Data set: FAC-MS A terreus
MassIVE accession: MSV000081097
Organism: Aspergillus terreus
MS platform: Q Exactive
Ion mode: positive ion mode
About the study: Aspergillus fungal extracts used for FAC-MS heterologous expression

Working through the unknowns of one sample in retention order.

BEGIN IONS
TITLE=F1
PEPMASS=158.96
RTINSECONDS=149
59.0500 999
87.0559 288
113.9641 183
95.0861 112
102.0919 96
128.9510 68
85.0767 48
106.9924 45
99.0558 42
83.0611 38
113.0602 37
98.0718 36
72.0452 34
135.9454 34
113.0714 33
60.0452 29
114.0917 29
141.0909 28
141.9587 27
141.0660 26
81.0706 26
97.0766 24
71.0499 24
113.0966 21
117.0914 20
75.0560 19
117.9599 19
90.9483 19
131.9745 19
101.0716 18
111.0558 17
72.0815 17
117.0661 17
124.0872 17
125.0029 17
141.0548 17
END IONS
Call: No formula scored well. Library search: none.

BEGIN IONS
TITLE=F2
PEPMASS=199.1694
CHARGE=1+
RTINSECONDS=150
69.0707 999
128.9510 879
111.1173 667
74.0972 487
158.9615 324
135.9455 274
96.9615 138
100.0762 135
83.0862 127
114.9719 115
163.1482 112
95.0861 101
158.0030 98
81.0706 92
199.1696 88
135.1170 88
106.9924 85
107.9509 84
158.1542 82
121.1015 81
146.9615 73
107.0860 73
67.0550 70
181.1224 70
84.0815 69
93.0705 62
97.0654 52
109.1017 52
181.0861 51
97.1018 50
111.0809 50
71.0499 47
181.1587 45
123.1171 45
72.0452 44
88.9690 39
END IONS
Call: Low-mass fragments fit 158.1542 C9H20NO+, 111.1173 C8H15+, 109.1017 C8H13+, 97.1018 C7H13+, 97.0654 C6H9O+, 95.0861 C7H11+. No formula scored well. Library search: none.

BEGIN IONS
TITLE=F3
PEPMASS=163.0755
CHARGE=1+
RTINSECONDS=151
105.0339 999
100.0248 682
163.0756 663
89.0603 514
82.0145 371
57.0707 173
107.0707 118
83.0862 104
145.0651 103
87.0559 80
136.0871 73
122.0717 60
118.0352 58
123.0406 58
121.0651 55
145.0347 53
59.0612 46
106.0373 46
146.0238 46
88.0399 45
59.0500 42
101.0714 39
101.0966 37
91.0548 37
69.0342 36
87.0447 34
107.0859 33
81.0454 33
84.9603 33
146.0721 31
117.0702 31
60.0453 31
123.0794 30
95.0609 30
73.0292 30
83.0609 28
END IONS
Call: Low-mass fragments fit 122.0717 C6H8N3+, 121.0651 C8H9O+, 89.0603 C4H9O2+. Possible markers: 89.0603 (polyethylene glycol unit). No formula scored well. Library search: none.

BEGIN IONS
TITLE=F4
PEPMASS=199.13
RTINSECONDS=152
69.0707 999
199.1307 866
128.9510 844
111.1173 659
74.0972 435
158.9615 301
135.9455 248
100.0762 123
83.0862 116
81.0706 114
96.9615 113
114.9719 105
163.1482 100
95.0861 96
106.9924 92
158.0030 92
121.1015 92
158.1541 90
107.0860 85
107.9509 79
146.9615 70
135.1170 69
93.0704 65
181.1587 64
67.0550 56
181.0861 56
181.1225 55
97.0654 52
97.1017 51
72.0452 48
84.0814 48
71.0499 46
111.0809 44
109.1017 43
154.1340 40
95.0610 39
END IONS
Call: No formula scored well. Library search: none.

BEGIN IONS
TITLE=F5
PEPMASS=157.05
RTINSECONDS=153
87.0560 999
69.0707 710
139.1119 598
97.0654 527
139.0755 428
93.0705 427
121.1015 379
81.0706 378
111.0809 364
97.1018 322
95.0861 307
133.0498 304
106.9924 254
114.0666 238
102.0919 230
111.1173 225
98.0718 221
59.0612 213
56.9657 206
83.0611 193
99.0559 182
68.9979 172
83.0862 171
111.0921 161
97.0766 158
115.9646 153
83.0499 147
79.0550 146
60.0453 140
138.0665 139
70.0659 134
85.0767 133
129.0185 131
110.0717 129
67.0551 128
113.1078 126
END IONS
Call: Low-mass fragments fit 129.0185 C5H5O4+, 99.0559 C4H7N2O+, 97.0654 C6H9O+. No formula scored well. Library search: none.

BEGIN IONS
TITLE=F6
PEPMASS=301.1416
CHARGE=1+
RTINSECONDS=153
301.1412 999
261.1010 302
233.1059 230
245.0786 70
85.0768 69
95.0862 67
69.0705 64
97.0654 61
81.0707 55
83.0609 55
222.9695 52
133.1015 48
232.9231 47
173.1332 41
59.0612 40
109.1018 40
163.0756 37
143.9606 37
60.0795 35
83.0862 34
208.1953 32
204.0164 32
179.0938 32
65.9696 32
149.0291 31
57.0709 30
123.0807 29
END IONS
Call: Low-mass fragments fit 173.1332 C13H17+, 133.1015 C10H13+, 123.0807 C8H11O+, 109.1018 C8H13+, 97.0654 C6H9O+, 95.0862 C7H11+, 83.0862 C6H11+, 83.0609 C4H7N2+. No formula scored well. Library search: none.

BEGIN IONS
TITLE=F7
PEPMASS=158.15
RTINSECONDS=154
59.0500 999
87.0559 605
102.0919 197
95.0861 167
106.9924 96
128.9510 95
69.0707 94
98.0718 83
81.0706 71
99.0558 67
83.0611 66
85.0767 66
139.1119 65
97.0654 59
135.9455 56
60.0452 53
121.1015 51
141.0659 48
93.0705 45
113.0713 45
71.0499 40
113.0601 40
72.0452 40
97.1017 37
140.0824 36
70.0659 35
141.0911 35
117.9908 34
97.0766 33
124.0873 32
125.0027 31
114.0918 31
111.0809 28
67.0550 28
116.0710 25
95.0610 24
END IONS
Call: No formula scored well. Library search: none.

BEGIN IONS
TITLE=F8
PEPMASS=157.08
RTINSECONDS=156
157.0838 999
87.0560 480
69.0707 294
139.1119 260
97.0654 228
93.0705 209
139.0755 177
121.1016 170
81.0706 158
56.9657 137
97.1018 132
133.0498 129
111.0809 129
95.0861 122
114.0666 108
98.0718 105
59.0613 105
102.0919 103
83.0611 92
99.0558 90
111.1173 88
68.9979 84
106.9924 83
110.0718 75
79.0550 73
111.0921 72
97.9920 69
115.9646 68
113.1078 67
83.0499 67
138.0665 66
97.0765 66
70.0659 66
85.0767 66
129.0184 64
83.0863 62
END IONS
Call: Low-mass fragments fit 121.1016 C9H13+, 111.0921 C6H11N2+, 97.1018 C7H13+, 97.0765 C5H9N2+, 95.0861 C7H11+, 93.0705 C7H9+. No formula scored well. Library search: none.

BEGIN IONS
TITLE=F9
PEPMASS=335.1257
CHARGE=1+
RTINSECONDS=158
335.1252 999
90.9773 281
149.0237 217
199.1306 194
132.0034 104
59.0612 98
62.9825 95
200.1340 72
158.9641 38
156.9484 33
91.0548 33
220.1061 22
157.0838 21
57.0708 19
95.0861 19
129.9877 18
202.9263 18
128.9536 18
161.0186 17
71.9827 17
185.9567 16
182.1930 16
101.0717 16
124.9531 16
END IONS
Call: Low-mass fragments fit 95.0861 C7H11+, 91.0548 C7H7+. No formula scored well. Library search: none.

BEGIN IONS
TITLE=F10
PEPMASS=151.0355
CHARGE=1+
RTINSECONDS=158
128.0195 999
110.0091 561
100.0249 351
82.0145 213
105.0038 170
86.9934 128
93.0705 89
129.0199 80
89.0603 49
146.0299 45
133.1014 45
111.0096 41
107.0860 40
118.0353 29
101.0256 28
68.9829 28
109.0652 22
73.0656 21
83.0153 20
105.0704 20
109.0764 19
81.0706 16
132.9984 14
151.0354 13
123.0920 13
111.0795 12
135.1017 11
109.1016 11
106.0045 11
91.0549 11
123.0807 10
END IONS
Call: Likely magnesium adduct ion: MgC5H7N2O2+.

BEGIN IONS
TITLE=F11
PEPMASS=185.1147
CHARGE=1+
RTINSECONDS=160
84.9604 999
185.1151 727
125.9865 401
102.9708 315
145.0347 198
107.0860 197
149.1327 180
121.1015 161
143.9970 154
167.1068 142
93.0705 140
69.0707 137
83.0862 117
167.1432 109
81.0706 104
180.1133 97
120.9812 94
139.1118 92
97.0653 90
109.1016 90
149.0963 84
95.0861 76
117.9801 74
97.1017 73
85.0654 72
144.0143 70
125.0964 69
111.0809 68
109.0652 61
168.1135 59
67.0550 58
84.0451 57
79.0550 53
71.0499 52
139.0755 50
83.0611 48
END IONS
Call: Low-mass fragments fit 168.1135 C8H14N3O+, 139.0755 C8H11O2+, 111.0809 C7H11O+, 109.0652 C7H9O+. No formula scored well. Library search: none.

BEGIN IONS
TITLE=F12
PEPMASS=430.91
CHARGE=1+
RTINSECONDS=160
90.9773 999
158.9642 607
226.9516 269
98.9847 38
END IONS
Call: Likely inorganic or metal-containing ion.

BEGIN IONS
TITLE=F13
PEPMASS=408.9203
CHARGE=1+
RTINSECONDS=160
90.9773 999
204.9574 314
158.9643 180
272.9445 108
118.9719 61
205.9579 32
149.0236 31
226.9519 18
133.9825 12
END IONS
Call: Likely inorganic or metal-containing ion.

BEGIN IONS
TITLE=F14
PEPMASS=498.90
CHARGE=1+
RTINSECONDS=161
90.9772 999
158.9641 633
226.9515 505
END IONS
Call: Likely salt cluster ion: C7H3O10F6Na6+.

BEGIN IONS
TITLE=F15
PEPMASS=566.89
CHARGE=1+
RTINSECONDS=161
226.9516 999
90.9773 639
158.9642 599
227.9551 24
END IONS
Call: Likely inorganic or metal-containing ion.

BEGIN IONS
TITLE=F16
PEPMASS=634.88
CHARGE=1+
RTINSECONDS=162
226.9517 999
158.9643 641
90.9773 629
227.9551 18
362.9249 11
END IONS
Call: Likely inorganic or metal-containing ion.
